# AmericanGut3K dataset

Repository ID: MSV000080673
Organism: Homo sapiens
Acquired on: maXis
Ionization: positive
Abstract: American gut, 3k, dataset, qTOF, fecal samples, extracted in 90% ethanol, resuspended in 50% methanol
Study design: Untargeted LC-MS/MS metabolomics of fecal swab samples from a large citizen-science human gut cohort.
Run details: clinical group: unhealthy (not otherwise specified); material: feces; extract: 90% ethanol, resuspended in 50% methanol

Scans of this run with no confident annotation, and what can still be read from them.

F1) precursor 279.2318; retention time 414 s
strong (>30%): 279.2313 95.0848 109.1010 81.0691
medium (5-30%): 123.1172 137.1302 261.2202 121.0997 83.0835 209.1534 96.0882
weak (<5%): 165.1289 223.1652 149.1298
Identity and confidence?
Probably FA 18:3, C18H30O2, as [M+H]+.
Annotated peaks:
  81.0691 C6H9+
  95.0848 C7H11+
  109.1010 C8H13+
  123.1172 C9H15+
  209.1534 C13H21O2+ loss of C5H10
  279.2313 C18H31O2+ precursor

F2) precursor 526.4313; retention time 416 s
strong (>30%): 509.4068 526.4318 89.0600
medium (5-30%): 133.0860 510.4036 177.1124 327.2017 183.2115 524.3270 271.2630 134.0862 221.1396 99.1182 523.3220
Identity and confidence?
Ion C27H60NO8+, likely [M+NH4]+ of C27H56O8; structure open. Class: Organooxygen compounds.
Possible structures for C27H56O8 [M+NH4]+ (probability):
  CCCCCCCCCCCCCOCCOCCOCCOCCOCCOCCOCCO: 22%
  CC(C)CCCCCCCCCCOCCOCCOCCOCCOCCOCCOCCO: 16%
  something else: 62%
Annotated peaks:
  183.2115 C13H27+
  271.2630 C17H35O2+
  327.2017 C14H31O8+
  509.4068 C27H57O8+ loss of NH3
  526.4318 C27H60NO8+ precursor

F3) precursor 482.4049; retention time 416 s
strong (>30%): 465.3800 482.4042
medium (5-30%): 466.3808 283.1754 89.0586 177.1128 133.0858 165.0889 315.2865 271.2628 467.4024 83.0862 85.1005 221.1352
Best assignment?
Ion formula probably C25H56NO7+. Another ion of the same compound would help confirm this.
Annotated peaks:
  83.0862 C6H11+
  85.1005 C6H13+
  283.1754 C12H27O7+
  465.3800 C25H53O7+ loss of NH3
  482.4042 C25H56NO7+ precursor

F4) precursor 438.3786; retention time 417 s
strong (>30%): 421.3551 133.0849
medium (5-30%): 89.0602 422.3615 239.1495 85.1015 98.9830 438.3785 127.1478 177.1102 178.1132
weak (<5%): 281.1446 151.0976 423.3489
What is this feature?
Ion formula probably C23H52NO6+. Another ion of the same compound would help confirm this.

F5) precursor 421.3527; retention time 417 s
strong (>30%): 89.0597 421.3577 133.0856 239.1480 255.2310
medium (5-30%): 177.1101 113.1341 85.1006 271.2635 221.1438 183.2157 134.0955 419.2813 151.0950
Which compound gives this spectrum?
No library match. No confident formula. Low-mass fragments fit 133.0856 C6H13O3+, 89.0597 C4H9O2+. Possible markers: 133.0856 (polyethylene glycol unit), 89.0597 (polyethylene glycol unit).

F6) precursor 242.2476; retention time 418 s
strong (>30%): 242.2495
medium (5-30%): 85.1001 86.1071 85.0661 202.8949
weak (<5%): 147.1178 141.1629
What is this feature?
Composition C15H32NO+; not identified further. A better scan would help confirm this.

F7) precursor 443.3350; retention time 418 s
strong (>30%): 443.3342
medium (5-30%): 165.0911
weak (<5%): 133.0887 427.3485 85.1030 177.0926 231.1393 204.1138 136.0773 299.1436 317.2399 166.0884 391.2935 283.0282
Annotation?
Ion C23H48NaO6+, likely [M+Na]+ of C23H48O6; structure open. Class: Organooxygen compounds. Another ion of the same compound would help confirm this.
Annotated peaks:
  165.0911 C10H13O2+
  443.3342 C23H48NaO6+ precursor

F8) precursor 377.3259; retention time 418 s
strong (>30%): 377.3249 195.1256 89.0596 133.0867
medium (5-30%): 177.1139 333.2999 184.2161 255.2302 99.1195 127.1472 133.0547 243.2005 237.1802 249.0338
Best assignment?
Composition C21H45O5+; not identified further. A better scan would help confirm this.

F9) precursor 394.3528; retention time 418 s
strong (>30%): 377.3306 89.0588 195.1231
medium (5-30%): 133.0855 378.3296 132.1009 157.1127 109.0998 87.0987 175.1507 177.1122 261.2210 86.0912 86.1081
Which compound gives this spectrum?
Ion formula probably C21H48NO5+.

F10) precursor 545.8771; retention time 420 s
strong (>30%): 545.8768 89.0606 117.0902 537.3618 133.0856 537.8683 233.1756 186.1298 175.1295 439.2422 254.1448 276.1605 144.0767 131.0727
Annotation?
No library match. No confident formula. Low-mass fragments fit 144.0767 C5H10N3O2+, 133.0856 C6H13O3+. Possible markers: 133.0856 (polyethylene glycol unit).

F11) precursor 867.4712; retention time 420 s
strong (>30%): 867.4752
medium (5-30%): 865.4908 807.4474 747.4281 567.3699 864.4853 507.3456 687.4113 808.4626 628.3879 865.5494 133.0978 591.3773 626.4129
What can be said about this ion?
Ion formula probably C43H72NaO16+.

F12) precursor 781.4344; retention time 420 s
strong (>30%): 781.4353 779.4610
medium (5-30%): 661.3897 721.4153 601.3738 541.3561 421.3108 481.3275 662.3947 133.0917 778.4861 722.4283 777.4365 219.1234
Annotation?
Ion formula probably C39H66NaO14+.

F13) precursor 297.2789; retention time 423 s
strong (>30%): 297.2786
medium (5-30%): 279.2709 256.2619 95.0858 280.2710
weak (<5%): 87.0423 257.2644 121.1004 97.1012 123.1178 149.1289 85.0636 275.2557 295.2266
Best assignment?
Ion formula probably C19H37O2+.

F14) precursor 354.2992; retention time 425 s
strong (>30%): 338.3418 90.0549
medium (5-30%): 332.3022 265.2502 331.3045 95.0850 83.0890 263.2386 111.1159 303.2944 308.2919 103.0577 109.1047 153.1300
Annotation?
Composition C21H40NO3+; not identified further. A better scan would help confirm this. Some main peaks are unassigned, so the spectrum may be mixed.

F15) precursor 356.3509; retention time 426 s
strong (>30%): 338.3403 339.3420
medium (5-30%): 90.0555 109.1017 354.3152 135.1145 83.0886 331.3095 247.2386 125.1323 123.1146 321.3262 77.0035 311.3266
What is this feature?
Composition C22H46NO2+; not identified further. A better scan would help confirm this.

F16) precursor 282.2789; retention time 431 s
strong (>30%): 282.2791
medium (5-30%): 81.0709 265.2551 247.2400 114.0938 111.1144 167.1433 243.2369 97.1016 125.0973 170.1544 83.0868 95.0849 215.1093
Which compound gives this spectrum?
Tentatively the lipid FA 18:1 amide (C18H35NO, [M+H]+).

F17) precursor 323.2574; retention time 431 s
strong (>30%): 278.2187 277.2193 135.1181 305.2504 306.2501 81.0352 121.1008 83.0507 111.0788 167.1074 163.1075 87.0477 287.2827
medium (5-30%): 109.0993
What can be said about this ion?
Ion formula probably C20H35O3+.

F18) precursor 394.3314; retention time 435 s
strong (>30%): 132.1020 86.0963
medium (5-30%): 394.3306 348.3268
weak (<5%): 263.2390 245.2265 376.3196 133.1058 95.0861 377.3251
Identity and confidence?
Tentatively the lipid FA 18:2 amide of leucine (C24H43NO3, [M+H]+).
Annotated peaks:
  86.0963 C5H12N+
  132.1020 C6H14NO2+
  348.3268 C23H42NO+ loss of CH2O2
  394.3306 C24H44NO3+ precursor

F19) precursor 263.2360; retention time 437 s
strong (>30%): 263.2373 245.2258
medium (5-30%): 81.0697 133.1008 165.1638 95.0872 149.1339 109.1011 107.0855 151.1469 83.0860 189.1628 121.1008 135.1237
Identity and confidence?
Ion formula probably C18H31O+. Possibly formed in the source.
Annotated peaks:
  81.0697 C6H9+
  83.0860 C6H11+
  107.0855 C8H11+
  109.1011 C8H13+
  121.1008 C9H13+
  133.1008 C10H13+
  165.1638 C12H21+ loss of C6H10O
  245.2258 C18H29+ loss of H2O
  263.2373 C18H31O+ precursor

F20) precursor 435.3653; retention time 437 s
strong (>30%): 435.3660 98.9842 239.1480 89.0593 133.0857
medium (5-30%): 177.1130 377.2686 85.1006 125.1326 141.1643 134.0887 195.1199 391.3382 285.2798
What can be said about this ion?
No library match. No confident formula. Low-mass fragments fit 141.1643 C10H21+, 133.0857 C6H13O3+, 125.1326 C9H17+, 89.0593 C4H9O2+. Possible markers: 133.0857 (polyethylene glycol unit), 89.0593 (polyethylene glycol unit).

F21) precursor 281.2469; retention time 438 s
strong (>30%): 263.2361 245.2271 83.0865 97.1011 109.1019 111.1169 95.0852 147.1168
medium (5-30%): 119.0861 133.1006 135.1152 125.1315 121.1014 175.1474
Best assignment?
Ion C18H33O2+, likely [M+H]+ of C18H32O2; structure open. Class: Fatty Acyls.
Annotated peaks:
  83.0865 C6H11+
  95.0852 C7H11+
  97.1011 C7H13+
  109.1019 C8H13+
  111.1169 C8H15+
  119.0861 C9H11+
  121.1014 C9H13+
  125.1315 C9H17+
  133.1006 C10H13+
  147.1168 C11H15+
  245.2271 C18H29+ loss of 2 H2O
  263.2361 C18H31O+ loss of H2O

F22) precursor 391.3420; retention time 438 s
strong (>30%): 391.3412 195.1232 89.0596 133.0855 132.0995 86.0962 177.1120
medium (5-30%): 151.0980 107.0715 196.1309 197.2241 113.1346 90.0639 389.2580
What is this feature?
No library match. No confident formula. Low-mass fragments fit 151.0980 C7H11N4+, 133.0855 C6H13O3+, 89.0596 C4H9O2+, 86.0962 C5H12N+. Possible markers: 133.0855 (polyethylene glycol unit), 89.0596 (polyethylene glycol unit), 86.0962 (leucine or isoleucine immonium).

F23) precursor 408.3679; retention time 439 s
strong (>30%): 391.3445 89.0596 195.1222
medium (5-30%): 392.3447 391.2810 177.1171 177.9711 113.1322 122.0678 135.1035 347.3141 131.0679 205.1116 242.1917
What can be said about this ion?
Ion formula probably C22H50NO5+. A better scan would help confirm this.

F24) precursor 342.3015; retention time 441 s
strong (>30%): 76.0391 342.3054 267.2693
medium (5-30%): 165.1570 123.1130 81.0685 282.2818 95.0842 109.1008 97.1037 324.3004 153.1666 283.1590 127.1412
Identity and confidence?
[M+H]+ of C20H39NO3; a weak lead is N-octadecanoyl-glycine, CCCCCCCCCCCCCCCCCC(=O)NCC(=O)O or something close to it. A better scan would help confirm this.
Possible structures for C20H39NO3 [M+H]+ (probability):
  N-octadecanoyl-glycine, CCCCCCCCCCCCCCCCCC(=O)NCC(=O)O: 50%
  something else: 50%
Annotated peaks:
  76.0391 C2H6NO2+
  109.1008 C8H13+
  267.2693 C18H35O+ loss of C2H5NO2

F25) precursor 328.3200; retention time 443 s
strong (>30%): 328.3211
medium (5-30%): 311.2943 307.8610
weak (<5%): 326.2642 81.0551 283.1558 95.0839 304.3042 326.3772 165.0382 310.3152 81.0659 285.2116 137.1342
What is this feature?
Ion formula probably C20H42NO2+.

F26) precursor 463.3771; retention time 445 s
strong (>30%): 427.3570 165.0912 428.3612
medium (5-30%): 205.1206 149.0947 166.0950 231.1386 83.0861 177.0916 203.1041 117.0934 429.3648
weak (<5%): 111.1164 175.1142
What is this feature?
Composition C29H51O4+; not identified further. A better scan would help confirm this.
Annotated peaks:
  83.0861 C6H11+
  111.1164 C8H15+
  165.0912 C10H13O2+
  177.0916 C11H13O2+
  231.1386 C15H19O2+
  427.3570 C29H47O2+ loss of 2 H2O

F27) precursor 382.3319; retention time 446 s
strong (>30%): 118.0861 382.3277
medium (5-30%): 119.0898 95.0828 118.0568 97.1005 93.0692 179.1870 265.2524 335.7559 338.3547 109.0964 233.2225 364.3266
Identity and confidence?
Tentatively the lipid FA 18:1 amide of valine (C23H43NO3, [M+H]+).
Annotated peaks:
  93.0692 C7H9+
  97.1005 C7H13+
  118.0861 C5H12NO2+
  265.2524 C18H33O+
  382.3277 C23H44NO3+ precursor

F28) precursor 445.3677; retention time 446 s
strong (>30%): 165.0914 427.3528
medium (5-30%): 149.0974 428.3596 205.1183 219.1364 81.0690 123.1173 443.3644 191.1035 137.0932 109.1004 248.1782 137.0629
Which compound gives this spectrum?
Composition C29H49O3+; not identified further. A better scan would help confirm this.

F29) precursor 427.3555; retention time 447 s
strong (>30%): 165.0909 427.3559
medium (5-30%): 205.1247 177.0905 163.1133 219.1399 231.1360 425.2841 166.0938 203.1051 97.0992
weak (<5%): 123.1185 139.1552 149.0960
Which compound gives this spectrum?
Ion C29H47O2+, likely [M+H]+ of C29H46O2; structure open. A better scan would help confirm this.
Possible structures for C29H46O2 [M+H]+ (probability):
  CC(C)=CCCC(C)=CCCC(C)CCCC1(C)CCc2c(C)c(O)c(C)c(C)c2O1: 25%
  Cc1c(C)c2c(c(C)c1O)CCC(C)(CCCC(C)CC=CC(C)C=CCC(C)C)O2: 11%
  C=CC(C(C)CCC=C(C)CCCC(C)C)C1(C)CCc2c(C)c(O)c(C)c(C)c2O1: 3%
  something else: 61%
Annotated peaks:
  149.0960 C10H13O+
  165.0909 C10H13O2+
  177.0905 C11H13O2+
  427.3559 C29H47O2+ precursor
